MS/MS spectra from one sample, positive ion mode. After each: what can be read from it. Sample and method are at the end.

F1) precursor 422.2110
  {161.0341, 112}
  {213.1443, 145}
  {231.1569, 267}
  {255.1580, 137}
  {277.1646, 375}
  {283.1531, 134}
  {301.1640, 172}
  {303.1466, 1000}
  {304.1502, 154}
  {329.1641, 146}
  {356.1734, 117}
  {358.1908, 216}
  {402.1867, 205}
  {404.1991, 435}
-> Precursor loses H2O to 404.1991. Low-mass fragments fit 161.0341 C8H5N2O2+. Formula: undetermined. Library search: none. RT = 3.3 min

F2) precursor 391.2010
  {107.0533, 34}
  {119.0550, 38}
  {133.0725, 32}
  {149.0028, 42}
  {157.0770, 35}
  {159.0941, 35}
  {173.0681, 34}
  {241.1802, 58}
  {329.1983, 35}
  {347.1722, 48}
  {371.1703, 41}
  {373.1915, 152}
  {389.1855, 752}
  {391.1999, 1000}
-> Best ion formula, uncertain: C24H27N2O3+. This scan alone may not settle the call. RT = 3.4 min

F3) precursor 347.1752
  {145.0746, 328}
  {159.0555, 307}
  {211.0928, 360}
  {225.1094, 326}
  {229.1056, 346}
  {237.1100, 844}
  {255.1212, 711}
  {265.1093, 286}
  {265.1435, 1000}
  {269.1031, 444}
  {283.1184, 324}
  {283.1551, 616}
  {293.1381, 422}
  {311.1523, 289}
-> Precursor loses 2 H2O to 311.1523. Formula: undetermined. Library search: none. RT = 3.3 min

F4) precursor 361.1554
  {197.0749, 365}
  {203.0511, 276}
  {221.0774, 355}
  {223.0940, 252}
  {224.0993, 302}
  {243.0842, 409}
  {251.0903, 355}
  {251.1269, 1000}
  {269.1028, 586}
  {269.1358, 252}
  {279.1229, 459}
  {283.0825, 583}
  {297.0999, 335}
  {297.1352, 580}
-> Best ion formula, uncertain: C19H22FN2O4+. This scan alone may not settle the call. RT = 3.4 min

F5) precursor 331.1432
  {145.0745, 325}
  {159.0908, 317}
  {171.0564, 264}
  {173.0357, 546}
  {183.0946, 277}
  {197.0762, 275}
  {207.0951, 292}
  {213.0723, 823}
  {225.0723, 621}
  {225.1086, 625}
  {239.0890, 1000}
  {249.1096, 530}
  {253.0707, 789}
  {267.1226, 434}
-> Formula: undetermined. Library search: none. RT = 3.4 min

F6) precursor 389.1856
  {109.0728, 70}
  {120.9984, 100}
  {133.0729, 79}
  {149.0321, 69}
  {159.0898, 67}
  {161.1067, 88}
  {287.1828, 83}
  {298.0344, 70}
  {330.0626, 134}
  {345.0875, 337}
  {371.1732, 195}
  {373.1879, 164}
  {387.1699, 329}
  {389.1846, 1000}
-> Best ion formula, uncertain: C24H25N2O3+. This scan alone may not settle the call. RT = 3.4 min

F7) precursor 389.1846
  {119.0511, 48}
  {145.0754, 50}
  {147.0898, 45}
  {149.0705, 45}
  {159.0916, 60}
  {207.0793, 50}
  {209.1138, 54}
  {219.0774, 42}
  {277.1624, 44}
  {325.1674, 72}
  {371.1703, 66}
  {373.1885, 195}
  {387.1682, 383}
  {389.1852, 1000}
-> Best ion formula, uncertain: C22H26N2NaO3+. This ion alone may not settle the call. RT = 3.3 min

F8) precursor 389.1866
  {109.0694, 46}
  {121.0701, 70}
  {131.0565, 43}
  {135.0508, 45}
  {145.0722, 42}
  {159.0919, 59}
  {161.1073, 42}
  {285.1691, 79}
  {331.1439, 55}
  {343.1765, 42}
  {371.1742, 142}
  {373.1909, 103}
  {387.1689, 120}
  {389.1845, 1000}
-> Best ion formula, uncertain: C24H25N2O3+. This scan alone may not settle the call. RT = 3.3 min

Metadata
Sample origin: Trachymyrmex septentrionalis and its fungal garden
Acquired on: impact HD
This injection: latitude and longitude as deposited: 39.87 N, 74.53 W; material: fungus garden; extract: dichloromethane:methanol 2:1
Study: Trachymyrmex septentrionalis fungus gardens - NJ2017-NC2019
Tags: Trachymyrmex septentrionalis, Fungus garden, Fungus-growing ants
